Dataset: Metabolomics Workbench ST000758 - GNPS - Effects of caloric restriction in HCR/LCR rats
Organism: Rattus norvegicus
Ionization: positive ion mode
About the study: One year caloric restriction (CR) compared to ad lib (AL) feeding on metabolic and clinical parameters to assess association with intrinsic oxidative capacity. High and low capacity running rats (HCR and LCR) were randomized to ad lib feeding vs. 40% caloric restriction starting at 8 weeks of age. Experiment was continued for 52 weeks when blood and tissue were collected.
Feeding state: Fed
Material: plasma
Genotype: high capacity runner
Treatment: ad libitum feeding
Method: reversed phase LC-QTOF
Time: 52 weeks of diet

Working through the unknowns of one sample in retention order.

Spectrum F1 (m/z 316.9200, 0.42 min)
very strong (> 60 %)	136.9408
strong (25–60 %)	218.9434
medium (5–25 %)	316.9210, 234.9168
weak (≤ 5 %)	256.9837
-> Probably not a sample metabolite as such: salt cluster ion, C4H9O8PNaK2+.

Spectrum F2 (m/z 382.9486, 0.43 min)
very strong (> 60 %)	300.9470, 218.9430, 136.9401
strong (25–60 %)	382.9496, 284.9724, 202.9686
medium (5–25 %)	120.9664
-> Reads as inorganic or metal-containing ion.

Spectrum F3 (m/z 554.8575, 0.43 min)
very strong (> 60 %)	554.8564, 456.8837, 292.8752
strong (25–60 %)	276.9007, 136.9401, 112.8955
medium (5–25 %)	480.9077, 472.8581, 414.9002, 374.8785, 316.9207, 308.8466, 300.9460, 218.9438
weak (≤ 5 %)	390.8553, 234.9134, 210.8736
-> Reads as inorganic or metal-containing ion.

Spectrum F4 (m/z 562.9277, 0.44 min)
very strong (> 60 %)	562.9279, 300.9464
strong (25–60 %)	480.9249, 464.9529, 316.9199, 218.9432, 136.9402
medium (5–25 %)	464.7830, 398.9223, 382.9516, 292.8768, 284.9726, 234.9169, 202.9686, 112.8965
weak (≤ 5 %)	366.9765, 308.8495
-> Reads as inorganic or metal-containing ion.

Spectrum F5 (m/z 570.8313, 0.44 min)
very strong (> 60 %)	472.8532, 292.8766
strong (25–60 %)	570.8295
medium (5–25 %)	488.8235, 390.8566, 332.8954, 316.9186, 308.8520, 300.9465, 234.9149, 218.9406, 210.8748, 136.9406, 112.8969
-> Reads as inorganic or metal-containing ion.

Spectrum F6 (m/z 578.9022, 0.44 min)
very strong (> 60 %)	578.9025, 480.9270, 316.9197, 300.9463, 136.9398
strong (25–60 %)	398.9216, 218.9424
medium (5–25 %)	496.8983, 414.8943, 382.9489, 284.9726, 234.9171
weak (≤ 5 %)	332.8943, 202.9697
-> Reads as inorganic or metal-containing ion.

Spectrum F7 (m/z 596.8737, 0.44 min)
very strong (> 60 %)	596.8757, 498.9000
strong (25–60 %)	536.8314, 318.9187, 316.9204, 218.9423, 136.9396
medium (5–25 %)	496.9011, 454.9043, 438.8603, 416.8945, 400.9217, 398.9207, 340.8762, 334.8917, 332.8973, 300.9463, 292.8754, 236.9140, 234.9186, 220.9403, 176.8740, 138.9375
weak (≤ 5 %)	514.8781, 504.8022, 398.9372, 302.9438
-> Reads as inorganic or metal-containing ion.

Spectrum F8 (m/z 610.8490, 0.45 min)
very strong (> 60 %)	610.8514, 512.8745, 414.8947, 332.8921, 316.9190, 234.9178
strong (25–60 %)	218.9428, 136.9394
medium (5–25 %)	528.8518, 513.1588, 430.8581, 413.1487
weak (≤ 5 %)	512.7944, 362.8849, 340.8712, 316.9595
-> Reads as inorganic or metal-containing ion.

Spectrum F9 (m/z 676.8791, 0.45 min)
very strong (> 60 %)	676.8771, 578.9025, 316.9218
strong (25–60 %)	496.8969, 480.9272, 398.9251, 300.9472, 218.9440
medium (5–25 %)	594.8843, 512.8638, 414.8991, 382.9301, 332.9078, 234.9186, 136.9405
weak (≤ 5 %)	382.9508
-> Reads as inorganic or metal-containing ion.

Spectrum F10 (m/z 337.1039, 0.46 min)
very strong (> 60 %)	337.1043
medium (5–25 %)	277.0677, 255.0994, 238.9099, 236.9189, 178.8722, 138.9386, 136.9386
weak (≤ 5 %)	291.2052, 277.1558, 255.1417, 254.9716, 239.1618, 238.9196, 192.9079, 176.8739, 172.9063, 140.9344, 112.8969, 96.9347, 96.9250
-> Tentative composition C18H18NaO5+. Another ion of the same compound would help confirm this.

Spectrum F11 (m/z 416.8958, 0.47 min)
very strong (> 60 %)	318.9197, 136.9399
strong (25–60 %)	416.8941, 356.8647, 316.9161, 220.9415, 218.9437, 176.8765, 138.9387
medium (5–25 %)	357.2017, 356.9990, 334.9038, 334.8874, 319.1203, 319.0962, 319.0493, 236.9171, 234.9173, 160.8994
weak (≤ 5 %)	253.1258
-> Reads as inorganic or metal-containing ion.

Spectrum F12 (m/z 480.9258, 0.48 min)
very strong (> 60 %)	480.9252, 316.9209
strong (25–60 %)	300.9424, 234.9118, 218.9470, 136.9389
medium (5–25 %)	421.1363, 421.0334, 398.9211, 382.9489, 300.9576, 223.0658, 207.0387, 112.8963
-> Reads as inorganic or metal-containing ion.

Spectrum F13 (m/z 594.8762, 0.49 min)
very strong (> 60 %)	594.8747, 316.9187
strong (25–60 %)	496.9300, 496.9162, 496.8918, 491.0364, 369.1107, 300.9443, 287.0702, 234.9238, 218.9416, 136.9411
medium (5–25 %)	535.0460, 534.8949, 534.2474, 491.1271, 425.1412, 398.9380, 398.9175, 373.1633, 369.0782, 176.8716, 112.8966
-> Reads as inorganic or metal-containing ion.

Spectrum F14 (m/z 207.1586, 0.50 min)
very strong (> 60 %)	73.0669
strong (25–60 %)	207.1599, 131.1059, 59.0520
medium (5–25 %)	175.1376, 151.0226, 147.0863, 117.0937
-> Tentative composition C10H23O4+. A better scan would help confirm this. Some main peaks are unassigned, so the spectrum may be mixed.

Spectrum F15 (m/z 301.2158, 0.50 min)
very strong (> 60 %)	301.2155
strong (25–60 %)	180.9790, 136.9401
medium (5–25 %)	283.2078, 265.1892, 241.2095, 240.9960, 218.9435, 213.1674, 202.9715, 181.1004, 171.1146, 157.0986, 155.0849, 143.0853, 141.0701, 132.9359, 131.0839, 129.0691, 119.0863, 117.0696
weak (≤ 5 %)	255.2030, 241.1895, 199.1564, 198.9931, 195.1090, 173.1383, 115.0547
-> Tentative composition C20H29O2+.

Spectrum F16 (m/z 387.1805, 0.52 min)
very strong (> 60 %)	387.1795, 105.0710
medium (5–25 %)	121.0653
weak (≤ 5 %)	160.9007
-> C22H27O6+; most likely C22H26O6 as [M+H]+. No structure assigned. A better scan would help confirm this.
Assigned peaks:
  m/z 105.0710 C8H9+
  m/z 121.0653 C8H9O+
  m/z 387.1795 C22H27O6+ (precursor)
Chance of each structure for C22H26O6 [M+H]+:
  Cc1ccc(C2OC3COC(c4ccc(C)cc4)OC3C(C(O)CO)O2)cc1: 0.46
  Cc1ccc(C2OCC(C3OC(c4ccc(C)cc4)OC3C(O)CO)O2)cc1: 0.05
  Cc1ccc(C2OCC(C(O)C(O)C3COC(c4ccc(C)cc4)O3)O2)cc1: 0.03
  none of these: 0.46

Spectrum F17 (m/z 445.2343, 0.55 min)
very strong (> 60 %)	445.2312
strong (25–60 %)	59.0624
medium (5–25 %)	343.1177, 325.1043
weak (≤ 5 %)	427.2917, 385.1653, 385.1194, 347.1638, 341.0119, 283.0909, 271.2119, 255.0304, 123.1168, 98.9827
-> Tentative composition C24H33N2O6+. Another ion of the same compound would help confirm this.

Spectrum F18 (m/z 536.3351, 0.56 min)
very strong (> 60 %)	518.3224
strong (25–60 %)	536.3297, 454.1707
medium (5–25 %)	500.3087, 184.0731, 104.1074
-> A weak lead: LPC 18:2;O, C26H50NO8P, [M+H]+.
Assigned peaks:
  m/z 104.1074 C5H14NO+
  m/z 184.0731 C5H15NO4P+
  m/z 518.3224 C26H49NO7P+ (H2O lost)
  m/z 536.3297 C26H51NO8P+ (precursor)

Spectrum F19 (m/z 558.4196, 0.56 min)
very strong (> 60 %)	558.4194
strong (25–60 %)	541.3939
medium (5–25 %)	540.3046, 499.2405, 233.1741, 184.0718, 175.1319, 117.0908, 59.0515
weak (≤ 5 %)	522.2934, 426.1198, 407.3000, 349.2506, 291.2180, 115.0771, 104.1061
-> Tentatively PPG (9), CC(O)COC(C)COC(C)COC(C)COC(C)COC(C)COC(C)COC(C)COC(C)CO (C27H56O10, [M+NH4]+).
